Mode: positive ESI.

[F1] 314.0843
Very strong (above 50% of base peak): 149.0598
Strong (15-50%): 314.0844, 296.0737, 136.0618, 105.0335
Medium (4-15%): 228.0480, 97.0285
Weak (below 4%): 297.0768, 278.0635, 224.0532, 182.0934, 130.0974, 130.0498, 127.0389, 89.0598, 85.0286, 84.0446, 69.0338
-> Best ion formula, uncertain: C11H17NNaO8+. This ion alone may not settle the call. Eluted at 21 s.
Assigned peaks: 314.0844: precursor; 296.0737: C11H15NNaO7+; 228.0480: C7H11NNaO6+; 149.0598: C9H9O2+; 105.0335: C7H5O+; 97.0285: C5H5O2+

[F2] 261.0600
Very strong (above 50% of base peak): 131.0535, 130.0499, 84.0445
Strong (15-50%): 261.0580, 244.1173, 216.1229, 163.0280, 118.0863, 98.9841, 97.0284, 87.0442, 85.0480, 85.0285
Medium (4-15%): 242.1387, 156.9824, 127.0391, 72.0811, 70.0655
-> Mass differences fit C6H8O6 to 85.0285. Low-mass fragments fit 130.0499 C5H8NO3+, 87.0442 C4H7O2+, 85.0285 C4H5O2+, 84.0445 C4H6NO+, 70.0655 C4H8N+. Often a marker: 84.0445 (glutamate or glutamine fragment); isomers are possible. Eluted at 21 s.

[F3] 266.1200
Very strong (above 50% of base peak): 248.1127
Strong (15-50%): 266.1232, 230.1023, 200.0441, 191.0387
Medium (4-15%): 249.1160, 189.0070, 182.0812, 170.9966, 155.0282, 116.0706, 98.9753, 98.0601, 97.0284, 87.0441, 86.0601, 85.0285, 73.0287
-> Low-mass fragments fit 116.0706 C5H10NO2+, 87.0441 C4H7O2+, 86.0601 C4H8NO+, 85.0285 C4H5O2+, 73.0287 C3H5O2+. Eluted at 20 s.

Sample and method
Organism: Homo sapiens
Mass spectrometer: Q Exactive
Study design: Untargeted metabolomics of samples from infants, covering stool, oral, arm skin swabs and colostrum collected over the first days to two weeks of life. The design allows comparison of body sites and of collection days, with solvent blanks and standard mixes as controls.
Time: day 4
Extract: ethanol-water (9:1)
Material: arm skin swab
Method: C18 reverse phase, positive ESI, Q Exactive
